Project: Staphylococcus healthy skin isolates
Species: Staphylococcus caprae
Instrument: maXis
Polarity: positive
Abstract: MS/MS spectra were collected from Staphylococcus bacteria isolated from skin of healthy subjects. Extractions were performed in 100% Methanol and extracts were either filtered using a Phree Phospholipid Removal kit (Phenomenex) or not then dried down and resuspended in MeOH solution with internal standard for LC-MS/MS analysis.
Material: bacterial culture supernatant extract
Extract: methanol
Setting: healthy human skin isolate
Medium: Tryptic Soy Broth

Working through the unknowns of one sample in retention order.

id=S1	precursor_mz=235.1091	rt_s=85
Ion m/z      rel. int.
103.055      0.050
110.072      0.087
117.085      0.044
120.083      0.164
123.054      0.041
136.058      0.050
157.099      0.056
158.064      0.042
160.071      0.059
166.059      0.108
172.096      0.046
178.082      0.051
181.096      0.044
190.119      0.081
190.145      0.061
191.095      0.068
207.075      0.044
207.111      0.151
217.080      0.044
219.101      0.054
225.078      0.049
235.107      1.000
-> Best ion formula, uncertain: C12H15N2O3+. A better scan would help confirm this.

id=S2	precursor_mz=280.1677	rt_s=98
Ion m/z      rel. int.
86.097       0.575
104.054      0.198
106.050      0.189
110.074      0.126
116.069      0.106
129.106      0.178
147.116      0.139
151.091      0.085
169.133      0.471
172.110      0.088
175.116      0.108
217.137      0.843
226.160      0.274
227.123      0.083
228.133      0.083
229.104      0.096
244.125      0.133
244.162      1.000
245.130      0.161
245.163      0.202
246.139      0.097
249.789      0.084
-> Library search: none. Candidate ion formulas, none certain: C11H26N3O3S+ 0.09. Losses from the precursor: H2O + NH3 to 245.130. Low-mass fragments fit 116.069 C5H10NO2+, 86.097 C5H12N+. Often a marker: 86.097 (leucine or isoleucine immonium); isomers are possible.

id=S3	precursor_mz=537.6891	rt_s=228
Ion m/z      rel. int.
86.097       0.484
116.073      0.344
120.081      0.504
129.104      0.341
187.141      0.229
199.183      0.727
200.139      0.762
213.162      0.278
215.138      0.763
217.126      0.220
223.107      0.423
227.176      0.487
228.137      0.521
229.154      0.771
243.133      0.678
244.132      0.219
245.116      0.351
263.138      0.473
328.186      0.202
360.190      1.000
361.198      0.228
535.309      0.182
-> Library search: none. Formula: undetermined. Low-mass fragments fit 129.104 C6H13N2O+, 86.097 C5H12N+. Often a marker: 86.097 (leucine or isoleucine immonium); isomers are possible.

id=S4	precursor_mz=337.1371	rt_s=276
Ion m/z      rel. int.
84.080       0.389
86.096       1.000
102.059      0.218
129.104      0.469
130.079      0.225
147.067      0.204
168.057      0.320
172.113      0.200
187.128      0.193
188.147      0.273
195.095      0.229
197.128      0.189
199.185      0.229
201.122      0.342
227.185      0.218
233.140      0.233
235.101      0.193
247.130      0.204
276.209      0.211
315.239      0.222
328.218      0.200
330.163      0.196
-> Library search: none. Formula: undetermined. Low-mass fragments fit 129.104 C6H13N2O+, 86.096 C5H12N+, 84.080 C5H10N+. Often a marker: 86.096 (leucine or isoleucine immonium), 84.080 (lysine or pipecolate immonium); isomers are possible.
